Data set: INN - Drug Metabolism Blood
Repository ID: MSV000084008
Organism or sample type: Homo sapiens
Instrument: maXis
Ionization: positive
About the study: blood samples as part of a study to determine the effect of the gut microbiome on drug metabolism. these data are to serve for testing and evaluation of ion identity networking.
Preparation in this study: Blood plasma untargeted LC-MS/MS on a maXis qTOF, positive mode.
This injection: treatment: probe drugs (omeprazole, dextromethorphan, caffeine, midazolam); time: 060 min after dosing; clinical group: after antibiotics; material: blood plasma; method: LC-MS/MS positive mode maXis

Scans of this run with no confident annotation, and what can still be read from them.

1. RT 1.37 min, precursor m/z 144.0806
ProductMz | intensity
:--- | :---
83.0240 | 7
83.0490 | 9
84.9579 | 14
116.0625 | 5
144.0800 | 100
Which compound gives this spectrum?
Best ion formula, uncertain: C10H10N+. A better scan would help confirm this.

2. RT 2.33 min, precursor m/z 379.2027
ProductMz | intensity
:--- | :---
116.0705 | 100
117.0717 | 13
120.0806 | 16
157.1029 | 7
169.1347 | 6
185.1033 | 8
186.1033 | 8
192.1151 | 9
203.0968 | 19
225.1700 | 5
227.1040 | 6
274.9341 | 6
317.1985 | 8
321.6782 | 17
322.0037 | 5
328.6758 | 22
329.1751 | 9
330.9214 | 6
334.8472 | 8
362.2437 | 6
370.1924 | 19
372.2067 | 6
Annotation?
Candidate ion formulas, none certain: C23H27N2O3+ (57% of fragment height). Top candidate: [M+H]+ of C23H26N2O3. Under C23H27N2O3+: main product ions: 227.1040 C15H15O2+, 169.1347 C9H17N2O+, 157.1029 C12H13+, 120.0806 C8H10N+, 116.0705 C5H10NO2+. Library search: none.

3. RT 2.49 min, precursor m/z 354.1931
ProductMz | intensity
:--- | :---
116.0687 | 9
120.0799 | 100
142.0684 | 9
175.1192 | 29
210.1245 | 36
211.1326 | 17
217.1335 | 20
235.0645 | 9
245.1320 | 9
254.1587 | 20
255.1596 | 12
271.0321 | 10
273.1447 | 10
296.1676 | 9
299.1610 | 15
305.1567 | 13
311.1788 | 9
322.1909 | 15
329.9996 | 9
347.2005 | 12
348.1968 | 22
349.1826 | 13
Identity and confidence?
Formula: undetermined. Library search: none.

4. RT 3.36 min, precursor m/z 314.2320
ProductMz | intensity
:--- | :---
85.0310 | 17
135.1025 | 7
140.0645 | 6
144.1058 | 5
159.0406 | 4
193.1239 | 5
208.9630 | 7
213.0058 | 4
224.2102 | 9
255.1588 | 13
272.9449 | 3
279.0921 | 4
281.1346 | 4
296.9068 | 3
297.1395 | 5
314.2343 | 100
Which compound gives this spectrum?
Composition C17H32NO4+; not identified further. A better scan would help confirm this.

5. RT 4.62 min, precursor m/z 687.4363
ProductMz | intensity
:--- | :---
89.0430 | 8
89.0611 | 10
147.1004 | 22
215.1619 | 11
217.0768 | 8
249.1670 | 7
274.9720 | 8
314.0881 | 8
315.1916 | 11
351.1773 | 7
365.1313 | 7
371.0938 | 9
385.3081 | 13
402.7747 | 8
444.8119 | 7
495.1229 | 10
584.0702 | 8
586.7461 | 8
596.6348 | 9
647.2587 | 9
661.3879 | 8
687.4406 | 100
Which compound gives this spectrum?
By mass alone: 89.0611 C4H9O2+. Often a marker: 89.0611 (polyethylene glycol unit); isomers are possible. Formula: undetermined. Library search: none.

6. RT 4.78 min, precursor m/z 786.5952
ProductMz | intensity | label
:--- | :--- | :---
165.9217 | 4 | 
184.0723 | 100 | C5H15NO4P+
185.0786 | 7 | 
323.0882 | 5 | 
354.2351 | 8 | 
396.8726 | 4 | 
484.3061 | 5 | C22H47NO8P+
489.3286 | 6 | 
503.2817 | 5 | C25H44O8P+
599.5037 | 5 | 
600.5676 | 5 | 
607.0315 | 6 | 
635.8022 | 4 | 
694.6940 | 5 | 
723.5013 | 6 | 
730.9067 | 4 | 
747.4623 | 7 | 
749.1177 | 7 | 
783.2632 | 4 | 
784.5947 | 6 | 
784.8003 | 6 | 
786.5985 | 33 | 
Identity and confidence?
Best ion formula, uncertain: C44H85NO8P+. Confidence 0.56.

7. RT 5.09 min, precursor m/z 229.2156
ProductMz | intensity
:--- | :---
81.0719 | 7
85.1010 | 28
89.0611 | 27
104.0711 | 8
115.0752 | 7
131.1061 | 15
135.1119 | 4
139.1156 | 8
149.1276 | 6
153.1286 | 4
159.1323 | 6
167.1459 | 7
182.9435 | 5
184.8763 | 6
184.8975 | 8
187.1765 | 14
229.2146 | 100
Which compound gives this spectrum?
C14H29O2+; most likely C14H28O2 as [M+H]+. No structure assigned.

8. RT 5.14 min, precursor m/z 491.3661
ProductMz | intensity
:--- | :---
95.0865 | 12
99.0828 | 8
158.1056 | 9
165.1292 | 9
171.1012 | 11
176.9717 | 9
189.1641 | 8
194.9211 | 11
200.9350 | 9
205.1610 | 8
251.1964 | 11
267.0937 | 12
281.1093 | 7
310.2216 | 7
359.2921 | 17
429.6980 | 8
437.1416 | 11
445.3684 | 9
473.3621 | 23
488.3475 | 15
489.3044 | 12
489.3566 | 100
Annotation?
By mass alone: 165.1292 C11H17O+, 95.0865 C7H11+. Formula: undetermined. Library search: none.

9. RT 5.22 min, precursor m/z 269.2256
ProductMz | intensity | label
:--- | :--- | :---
93.0703 | 14 | C7H9+
95.0884 | 16 | 
108.0901 | 13 | 
109.1014 | 15 | C8H13+
119.0626 | 8 | 
119.0850 | 21 | C9H11+
121.1006 | 31 | C9H13+
123.1193 | 12 | 
133.1026 | 16 | C10H13+
156.0916 | 9 | 
157.1018 | 14 | C12H13+
159.1152 | 14 | C12H15+
171.1146 | 12 | 
173.1346 | 12 | 
175.1546 | 19 | 
177.1632 | 20 | C13H21+ loss of C7H8
189.1652 | 25 | C14H21+ loss of C6H8
199.1485 | 24 | C15H19+ loss of C5H10
213.1628 | 35 | C16H21+ loss of C4H8
214.1660 | 9 | 
227.1744 | 11 | 
269.2256 | 100 | C20H29+ precursor
Annotation?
Best ion formula, uncertain: C20H29+. Confidence 0.55.

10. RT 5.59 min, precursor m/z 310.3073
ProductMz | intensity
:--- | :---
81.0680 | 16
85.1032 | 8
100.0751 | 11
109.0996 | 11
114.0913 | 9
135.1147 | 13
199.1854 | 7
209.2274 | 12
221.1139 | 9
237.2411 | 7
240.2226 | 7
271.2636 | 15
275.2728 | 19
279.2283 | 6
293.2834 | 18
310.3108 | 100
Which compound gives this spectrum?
Best ion formula, uncertain: C20H40NO+. A better scan would help confirm this.

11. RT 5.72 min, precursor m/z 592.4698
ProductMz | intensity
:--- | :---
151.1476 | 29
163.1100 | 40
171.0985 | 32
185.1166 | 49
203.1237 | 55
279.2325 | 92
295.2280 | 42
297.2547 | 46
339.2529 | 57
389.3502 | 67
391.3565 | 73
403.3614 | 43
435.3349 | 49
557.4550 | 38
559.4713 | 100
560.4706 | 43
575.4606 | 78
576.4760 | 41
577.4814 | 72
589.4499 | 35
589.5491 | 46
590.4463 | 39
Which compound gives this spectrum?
Candidate ion formulas, none certain: C34H62N3O5+ (80% of fragment height). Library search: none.

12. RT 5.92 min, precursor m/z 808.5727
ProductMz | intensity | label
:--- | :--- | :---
80.9488 | 6 | 
184.0732 | 84 | C5H15NO4P+
283.0986 | 5 | C17H15O4+
360.3215 | 5 | 
397.3162 | 6 | 
413.2569 | 7 | 
468.0375 | 5 | 
603.5405 | 11 | 
605.5346 | 5 | C35H73O7+
625.5134 | 30 | 
625.5613 | 7 | 
626.5211 | 16 | 
641.4879 | 6 | 
672.8993 | 5 | 
711.3062 | 5 | 
720.3470 | 4 | 
749.5096 | 14 | 
750.5092 | 13 | 
751.5421 | 9 | C40H80O10P+ loss of C2H3NO
806.5770 | 6 | 
807.0342 | 7 | 
808.5789 | 100 | 
Best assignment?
Best ion formula, uncertain: C42H83NO11P+. Confidence 0.62.
Chance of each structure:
CCCCCCCCCCCCCCCC(=O)OCC(COP(=O)([O-])OCC[N+](C)(C)C)OC(=O)CCCCCCCC1OOC(CCCCCCCC)O1 as [M+H]+, p=39%
CCCCCCCCCCCCCCCC(=O)OCC(COP(=O)(O)OCC[N+](C)(C)C)OC(=O)CCCCCCCC1OOOC1CCCCCCCC as [M]+, p=8%
not listed, p=53%

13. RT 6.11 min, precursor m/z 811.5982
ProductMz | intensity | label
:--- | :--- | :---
184.0716 | 100 | C5H15NO4P+
199.0920 | 6 | 
256.8183 | 7 | 
315.8780 | 5 | 
316.8503 | 5 | 
335.8716 | 5 | 
413.9012 | 5 | 
434.6664 | 5 | 
465.2460 | 6 | 
478.1664 | 4 | 
519.9015 | 5 | 
559.4300 | 6 | 
560.5513 | 5 | 
603.5257 | 6 | 
625.5178 | 8 | 
626.5235 | 8 | 
627.5554 | 5 | 
648.5535 | 5 | 
749.5211 | 11 | C42H74N2O7P+ loss of C3H10O
750.5197 | 12 | 
808.5937 | 36 | 
809.5874 | 33 | 
Identity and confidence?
Best ion formula, uncertain: C45H84N2O8P+.

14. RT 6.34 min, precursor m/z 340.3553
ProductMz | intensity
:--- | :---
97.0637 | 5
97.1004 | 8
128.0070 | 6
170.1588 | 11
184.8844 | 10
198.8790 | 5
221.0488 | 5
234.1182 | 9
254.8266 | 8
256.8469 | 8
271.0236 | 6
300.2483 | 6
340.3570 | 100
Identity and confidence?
Best ion formula, uncertain: C22H46NO+. A better scan would help confirm this.

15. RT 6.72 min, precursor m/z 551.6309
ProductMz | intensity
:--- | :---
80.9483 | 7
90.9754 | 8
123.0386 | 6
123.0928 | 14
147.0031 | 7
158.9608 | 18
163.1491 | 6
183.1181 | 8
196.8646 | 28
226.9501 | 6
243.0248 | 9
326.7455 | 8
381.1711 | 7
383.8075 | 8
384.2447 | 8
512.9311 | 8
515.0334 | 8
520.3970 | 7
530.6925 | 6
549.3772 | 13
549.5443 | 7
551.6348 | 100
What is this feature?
By mass alone: 163.1491 C12H19+, 123.0928 C7H11N2+. Formula: undetermined. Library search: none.
